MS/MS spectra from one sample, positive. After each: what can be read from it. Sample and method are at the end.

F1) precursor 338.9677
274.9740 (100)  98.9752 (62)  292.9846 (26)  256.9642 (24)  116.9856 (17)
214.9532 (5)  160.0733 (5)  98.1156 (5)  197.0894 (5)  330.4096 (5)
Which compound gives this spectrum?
Likely inorganic or metal-containing ion. Estimated probability 0.80. Retention 14.7 min.

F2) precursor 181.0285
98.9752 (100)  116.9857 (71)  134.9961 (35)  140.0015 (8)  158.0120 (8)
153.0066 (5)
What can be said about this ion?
Reads as calcium adduct ion (CaC6H9N2O2+). Estimated probability 0.89. Retention 14.7 min.

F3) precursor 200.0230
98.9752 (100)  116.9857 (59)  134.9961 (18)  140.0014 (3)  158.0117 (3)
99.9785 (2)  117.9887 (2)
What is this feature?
Likely inorganic or metal-containing ion. Estimated probability 0.80. Retention 14.7 min.

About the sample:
MS platform: Thermo Fusion
This injection: run type: standard; material: metabolite standards; method: positive ion mode
Project: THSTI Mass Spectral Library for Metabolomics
